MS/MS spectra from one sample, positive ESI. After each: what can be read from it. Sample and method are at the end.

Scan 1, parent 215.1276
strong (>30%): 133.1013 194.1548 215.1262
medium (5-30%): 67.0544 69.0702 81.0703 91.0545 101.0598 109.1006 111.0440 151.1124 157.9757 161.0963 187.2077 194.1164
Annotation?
Neutral losses: 3 H2O to 161.0963, CH2O2 + H2O to 151.1124, C6H10O4 to 69.0702. Low-mass fragments fit 151.1124 C10H15O+, 111.0440 C6H7O2+, 109.1006 C8H13+, 101.0598 C5H9O2+, 81.0703 C6H9+, 69.0702 C5H9+, 67.0544 C5H7+.

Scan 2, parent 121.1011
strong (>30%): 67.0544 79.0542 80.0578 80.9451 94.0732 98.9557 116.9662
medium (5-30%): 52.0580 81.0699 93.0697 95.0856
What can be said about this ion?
Tentative composition C9H13+. Some main peaks are unassigned, so the spectrum may be mixed.

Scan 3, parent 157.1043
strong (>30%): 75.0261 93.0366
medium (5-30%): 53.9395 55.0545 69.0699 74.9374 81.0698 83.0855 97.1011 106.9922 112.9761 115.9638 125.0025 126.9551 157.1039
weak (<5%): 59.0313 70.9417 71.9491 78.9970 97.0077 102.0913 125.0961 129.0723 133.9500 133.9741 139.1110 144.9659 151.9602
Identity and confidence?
Low-mass fragments fit 97.1011 C7H13+, 83.0855 C6H11+, 81.0698 C6H9+, 69.0699 C5H9+, 55.0545 C4H7+.

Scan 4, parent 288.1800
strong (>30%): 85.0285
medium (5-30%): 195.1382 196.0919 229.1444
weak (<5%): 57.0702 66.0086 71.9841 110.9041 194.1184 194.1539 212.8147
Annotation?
Tentative composition C14H26NO5+. Confidence 0.73.
Peaks: 57.0702 C4H9+; 85.0285 C4H5O2+; 194.1184 C11H16NO2+ (loss of C3H10O3); 194.1539 C12H20NO+ (loss of C2H6O4); 195.1382 C12H19O2+ (loss of C2H7NO3); 229.1444 C12H21O4+ (loss of C2H5NO)

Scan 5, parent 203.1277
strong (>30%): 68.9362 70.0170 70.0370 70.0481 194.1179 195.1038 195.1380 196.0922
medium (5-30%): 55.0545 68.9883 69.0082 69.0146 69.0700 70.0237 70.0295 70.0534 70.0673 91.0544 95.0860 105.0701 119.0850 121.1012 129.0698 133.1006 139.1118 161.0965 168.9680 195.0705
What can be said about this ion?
Tentative composition C10H19O4+. The call may need more than this one scan. Some main peaks are unassigned, so the spectrum may be mixed.

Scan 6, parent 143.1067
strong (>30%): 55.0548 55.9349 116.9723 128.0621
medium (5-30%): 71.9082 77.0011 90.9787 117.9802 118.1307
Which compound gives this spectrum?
C8H15O2+; most likely C8H14O2 as [M+H]+. No structure assigned. Some main peaks are unassigned, so the spectrum may be mixed.

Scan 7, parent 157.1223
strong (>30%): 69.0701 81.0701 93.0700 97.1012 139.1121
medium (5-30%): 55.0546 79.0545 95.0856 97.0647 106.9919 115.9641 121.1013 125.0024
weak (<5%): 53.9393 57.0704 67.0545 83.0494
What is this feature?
[M+H]+ of C9H16O2; a weak lead is Delta-nonalactone, CCCCC1CCCC(=O)O1 or something close to it. Confidence 0.50.
Possible structures for C9H16O2 [M+H]+ (probability): Delta-nonalactone, CCCCC1CCCC(=O)O1 28%; -Nonanolactone, CCCCCC1CCC(=O)O1 14%; 3-Methyl-4-octanolide, CCCCC1OC(=O)CC1C 5%; 4-Hydroxynonenal, CCCCCC(O)C=CC=O 3%; something else 50%
Peaks: 55.0546 C4H7+; 57.0704 C4H9+; 69.0701 C5H9+ (loss of C4H8O2); 79.0545 C6H7+ (loss of C3H10O2); 81.0701 C6H9+ (loss of C3H8O2); 83.0494 C5H7O+ (loss of C4H10O); 93.0700 C7H9+ (loss of C2H8O2); 95.0856 C7H11+ (loss of C2H6O2); 97.0647 C6H9O+ (loss of C3H8O); 97.1012 C7H13+ (loss of C2H4O2); 121.1013 C9H13+ (loss of 2 H2O); 139.1121 C9H15O+ (loss of H2O)

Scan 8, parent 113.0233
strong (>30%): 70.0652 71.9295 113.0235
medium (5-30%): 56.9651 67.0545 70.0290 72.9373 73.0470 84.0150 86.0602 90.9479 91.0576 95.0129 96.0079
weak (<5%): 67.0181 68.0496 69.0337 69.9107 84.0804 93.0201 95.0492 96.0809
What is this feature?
Neutral losses: H2O to 95.0129. Low-mass fragments fit 95.0129 C5H3O2+.

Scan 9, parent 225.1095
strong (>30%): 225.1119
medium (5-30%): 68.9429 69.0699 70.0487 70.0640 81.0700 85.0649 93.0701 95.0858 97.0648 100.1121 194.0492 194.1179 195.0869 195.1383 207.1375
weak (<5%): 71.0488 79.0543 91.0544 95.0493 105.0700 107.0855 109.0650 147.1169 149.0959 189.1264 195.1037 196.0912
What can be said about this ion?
Low-mass fragments fit 97.0648 C6H9O+, 95.0858 C7H11+, 85.0649 C5H9O+, 81.0700 C6H9+, 69.0699 C5H9+.

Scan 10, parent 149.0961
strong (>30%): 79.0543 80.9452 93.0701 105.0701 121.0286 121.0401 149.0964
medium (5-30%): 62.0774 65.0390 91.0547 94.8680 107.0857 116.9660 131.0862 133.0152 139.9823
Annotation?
Composition C10H13O+; not identified further.

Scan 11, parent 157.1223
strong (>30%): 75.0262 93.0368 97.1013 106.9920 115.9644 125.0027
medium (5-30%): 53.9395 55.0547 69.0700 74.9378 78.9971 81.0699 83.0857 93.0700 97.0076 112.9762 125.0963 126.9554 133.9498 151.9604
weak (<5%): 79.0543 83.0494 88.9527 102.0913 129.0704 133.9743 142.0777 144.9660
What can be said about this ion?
Tentative composition C9H17O2+. Some main peaks are unassigned, so the spectrum may be mixed.

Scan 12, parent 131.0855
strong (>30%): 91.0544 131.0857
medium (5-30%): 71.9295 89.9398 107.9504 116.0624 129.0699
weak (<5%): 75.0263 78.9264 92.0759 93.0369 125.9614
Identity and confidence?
Tentative composition C10H11+. The call may need more than this one scan. Confidence 0.84.
Peaks: 91.0544 C7H7+ (loss of C3H4); 116.0624 C9H8+•; 131.0857 C10H11+ (precursor)

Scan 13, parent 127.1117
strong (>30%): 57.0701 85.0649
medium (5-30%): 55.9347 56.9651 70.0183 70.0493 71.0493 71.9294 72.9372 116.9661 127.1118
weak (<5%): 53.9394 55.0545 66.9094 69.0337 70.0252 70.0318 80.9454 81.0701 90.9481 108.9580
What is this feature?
Tentative composition C8H15O+. The call may need more than this one scan. Confidence 0.74.
Possible structures for C8H14O [M+H]+ (probability): 6-Methyl-2-hepten-4-one, CC=CC(=O)CC(C)C 6%; 2-Octen-4-one, CC=CC(=O)CCCC 5%; something else 89%
Peaks: 57.0701 C4H9+ (loss of C4H6O); 71.0493 C4H7O+ (loss of C4H8); 85.0649 C5H9O+ (loss of C3H6); 127.1118 C8H15O+ (precursor)

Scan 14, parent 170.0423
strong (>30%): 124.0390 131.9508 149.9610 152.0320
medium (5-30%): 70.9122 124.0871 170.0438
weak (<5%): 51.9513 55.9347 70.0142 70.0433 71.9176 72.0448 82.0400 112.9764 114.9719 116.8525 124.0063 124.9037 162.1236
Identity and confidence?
Tentative composition C5H9NNaO4+. The call may need more than this one scan.

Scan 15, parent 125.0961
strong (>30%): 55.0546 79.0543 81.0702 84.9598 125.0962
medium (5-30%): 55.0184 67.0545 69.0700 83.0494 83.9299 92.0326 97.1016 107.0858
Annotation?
C8H13O+; most likely C8H12O as [M+H]+. No structure assigned. Confidence 0.77.
Peaks: 55.0184 C3H3O+ (loss of C5H10); 55.0546 C4H7+ (loss of C4H6O); 67.0545 C5H7+ (loss of C3H6O); 69.0700 C5H9+ (loss of C3H4O); 79.0543 C6H7+ (loss of C2H6O); 81.0702 C6H9+ (loss of C2H4O); 83.0494 C5H7O+ (loss of C3H6); 97.1016 C7H13+ (loss of CO); 107.0858 C8H11+ (loss of H2O); 125.0962 C8H13O+ (precursor)
